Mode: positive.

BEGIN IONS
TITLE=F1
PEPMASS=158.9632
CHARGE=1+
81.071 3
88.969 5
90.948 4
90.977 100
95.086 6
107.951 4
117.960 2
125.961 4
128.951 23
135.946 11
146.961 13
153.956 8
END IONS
Reads as inorganic or metal-containing ion. Estimated probability 0.80. Retention time: 146 s.

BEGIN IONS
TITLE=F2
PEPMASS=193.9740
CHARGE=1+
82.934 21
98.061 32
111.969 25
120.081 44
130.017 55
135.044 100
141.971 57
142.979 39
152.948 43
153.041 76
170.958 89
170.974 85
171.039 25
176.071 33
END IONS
Reads as inorganic or metal-containing ion. This scan alone may not settle the call. Estimated probability 0.78. Retention time: 151 s.

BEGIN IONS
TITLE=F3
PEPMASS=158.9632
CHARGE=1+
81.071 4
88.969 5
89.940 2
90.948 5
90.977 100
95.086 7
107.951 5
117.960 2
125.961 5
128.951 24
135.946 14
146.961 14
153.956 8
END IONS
Reads as inorganic or metal-containing ion. Estimated probability 0.80. Retention time: 141 s.

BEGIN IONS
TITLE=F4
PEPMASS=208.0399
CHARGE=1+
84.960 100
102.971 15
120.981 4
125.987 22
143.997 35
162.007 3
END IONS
Likely calcium adduct ion: CaC7H10N3O2+. Estimated probability 0.80. Retention time: 165 s.

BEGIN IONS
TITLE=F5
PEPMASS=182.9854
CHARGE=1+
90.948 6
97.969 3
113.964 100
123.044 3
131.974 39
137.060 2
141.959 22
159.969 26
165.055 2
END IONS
Reads as inorganic or metal-containing ion. Estimated probability 0.80. Retention time: 159 s.

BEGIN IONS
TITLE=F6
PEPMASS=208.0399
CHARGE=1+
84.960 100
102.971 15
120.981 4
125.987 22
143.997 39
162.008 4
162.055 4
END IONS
Likely calcium adduct ion: CaC7H10N3O2+. Estimated probability 0.80. Retention time: 159 s.

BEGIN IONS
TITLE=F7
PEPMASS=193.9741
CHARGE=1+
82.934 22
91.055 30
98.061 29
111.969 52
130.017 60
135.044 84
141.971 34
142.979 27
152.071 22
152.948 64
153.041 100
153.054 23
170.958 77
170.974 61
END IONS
Reads as inorganic or metal-containing ion. This scan alone may not settle the call. Estimated probability 0.78. Retention time: 185 s.

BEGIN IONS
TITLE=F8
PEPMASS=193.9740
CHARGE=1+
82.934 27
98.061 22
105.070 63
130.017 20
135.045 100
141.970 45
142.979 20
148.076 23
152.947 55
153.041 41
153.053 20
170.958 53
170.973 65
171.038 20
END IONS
Reads as inorganic or metal-containing ion. This scan alone may not settle the call. Estimated probability 0.78. Retention time: 146 s.

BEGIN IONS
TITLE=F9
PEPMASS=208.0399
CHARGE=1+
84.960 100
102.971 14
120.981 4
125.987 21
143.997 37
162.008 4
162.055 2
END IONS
Likely calcium adduct ion: CaC7H10N3O2+. Estimated probability 0.80. Retention time: 144 s.

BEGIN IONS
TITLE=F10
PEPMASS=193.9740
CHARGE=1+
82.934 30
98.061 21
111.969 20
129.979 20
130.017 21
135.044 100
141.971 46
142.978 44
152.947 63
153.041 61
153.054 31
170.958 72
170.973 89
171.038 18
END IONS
Reads as inorganic or metal-containing ion. This scan alone may not settle the call. Estimated probability 0.78. Retention time: 166 s.

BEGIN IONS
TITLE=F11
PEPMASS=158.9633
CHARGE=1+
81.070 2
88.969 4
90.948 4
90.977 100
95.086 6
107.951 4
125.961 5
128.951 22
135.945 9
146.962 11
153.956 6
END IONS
Reads as inorganic or metal-containing ion. Estimated probability 0.80. Retention time: 157 s.

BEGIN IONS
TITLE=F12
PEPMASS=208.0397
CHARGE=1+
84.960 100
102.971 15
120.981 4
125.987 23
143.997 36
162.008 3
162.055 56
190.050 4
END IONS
Likely calcium adduct ion: CaC7H10N3O2+. Estimated probability 0.67. Retention time: 184 s.

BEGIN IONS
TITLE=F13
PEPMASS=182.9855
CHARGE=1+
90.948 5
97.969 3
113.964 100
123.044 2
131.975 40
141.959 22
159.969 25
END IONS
Reads as inorganic or metal-containing ion. Estimated probability 0.80. Retention time: 144 s.

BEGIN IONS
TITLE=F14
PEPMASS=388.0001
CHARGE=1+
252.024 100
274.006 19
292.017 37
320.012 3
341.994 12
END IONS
Formula candidates: C12H11N3O8PS+, score 0.32. Retention time: 172 s.

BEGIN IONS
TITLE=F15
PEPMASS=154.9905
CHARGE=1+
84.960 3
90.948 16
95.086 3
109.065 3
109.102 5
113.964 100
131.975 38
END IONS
Likely iron adduct ion: FeC4H7N2O+. Estimated probability 0.92. Retention time: 182 s.

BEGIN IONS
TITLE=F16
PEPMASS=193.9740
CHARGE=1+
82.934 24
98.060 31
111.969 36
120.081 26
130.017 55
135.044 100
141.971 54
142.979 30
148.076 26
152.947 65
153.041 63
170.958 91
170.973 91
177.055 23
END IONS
Reads as inorganic or metal-containing ion. This scan alone may not settle the call. Estimated probability 0.78. Retention time: 161 s.

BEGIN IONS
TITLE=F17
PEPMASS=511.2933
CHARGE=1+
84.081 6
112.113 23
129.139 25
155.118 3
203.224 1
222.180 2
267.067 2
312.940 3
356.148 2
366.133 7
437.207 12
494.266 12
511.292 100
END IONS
Low-mass fragments fit 155.118 C8H15N2O+, 129.139 C7H17N2+, 112.113 C7H14N+, 84.081 C5H10N+. Formula candidates: C28H39N4O5+, score 0.18. Retention time: 184 s.

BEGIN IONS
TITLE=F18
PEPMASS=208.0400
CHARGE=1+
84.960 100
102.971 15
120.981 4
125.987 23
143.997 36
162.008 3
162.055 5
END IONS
Likely calcium adduct ion: CaC7H10N3O2+. Estimated probability 0.80. Retention time: 154 s.

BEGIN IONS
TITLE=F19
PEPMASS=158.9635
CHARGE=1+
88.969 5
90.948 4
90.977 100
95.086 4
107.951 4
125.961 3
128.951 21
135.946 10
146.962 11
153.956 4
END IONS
Reads as inorganic or metal-containing ion. Estimated probability 0.80. Retention time: 181 s.

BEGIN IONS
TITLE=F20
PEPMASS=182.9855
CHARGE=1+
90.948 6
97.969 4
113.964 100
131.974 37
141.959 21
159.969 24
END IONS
Reads as inorganic or metal-containing ion. Estimated probability 0.80. Retention time: 180 s.

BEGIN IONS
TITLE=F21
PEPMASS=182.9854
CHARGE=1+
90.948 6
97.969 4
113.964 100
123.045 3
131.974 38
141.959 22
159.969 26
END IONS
Reads as inorganic or metal-containing ion. Estimated probability 0.80. Retention time: 169 s.

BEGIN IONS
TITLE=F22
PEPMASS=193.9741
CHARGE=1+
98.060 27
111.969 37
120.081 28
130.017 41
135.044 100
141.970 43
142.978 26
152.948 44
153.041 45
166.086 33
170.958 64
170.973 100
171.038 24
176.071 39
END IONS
Reads as inorganic or metal-containing ion. This scan alone may not settle the call. Estimated probability 0.78. Retention time: 156 s.

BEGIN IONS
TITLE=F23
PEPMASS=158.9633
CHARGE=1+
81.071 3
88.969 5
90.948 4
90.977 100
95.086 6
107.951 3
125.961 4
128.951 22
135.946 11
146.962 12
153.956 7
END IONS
Reads as inorganic or metal-containing ion. Estimated probability 0.80. Retention time: 152 s.

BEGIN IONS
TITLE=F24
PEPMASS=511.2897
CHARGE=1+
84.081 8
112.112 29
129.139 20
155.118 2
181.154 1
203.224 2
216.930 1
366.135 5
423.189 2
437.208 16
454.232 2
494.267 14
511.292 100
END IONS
Low-mass fragments fit 129.139 C7H17N2+, 112.112 C7H14N+, 84.081 C5H10N+. Retention time: 177 s.

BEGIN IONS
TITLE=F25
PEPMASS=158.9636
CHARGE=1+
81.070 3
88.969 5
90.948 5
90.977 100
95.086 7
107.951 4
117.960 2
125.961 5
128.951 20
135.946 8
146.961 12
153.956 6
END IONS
Reads as inorganic or metal-containing ion. Estimated probability 0.80. Retention time: 162 s.

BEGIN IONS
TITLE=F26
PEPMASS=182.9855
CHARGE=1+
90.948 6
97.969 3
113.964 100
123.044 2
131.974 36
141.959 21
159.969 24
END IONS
Reads as inorganic or metal-containing ion. Estimated probability 0.80. Retention time: 164 s.

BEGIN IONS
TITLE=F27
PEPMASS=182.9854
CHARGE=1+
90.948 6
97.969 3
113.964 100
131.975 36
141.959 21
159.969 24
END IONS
Reads as inorganic or metal-containing ion. Estimated probability 0.80. Retention time: 149 s.

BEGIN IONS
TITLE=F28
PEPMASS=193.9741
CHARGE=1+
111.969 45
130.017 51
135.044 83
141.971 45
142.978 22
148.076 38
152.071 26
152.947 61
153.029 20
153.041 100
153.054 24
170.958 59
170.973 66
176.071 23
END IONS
Reads as inorganic or metal-containing ion. This scan alone may not settle the call. Estimated probability 0.78. Retention time: 179 s.

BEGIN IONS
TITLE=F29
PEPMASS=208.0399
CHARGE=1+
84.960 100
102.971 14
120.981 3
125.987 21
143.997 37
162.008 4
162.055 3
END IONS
Likely calcium adduct ion: CaC7H10N3O2+. Estimated probability 0.80. Retention time: 149 s.

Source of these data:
Sample origin: Mus musculus
Acquired on: Q Exactive
Material: feces
Health: healthy
Extract: methanol-water (4:1)
Method: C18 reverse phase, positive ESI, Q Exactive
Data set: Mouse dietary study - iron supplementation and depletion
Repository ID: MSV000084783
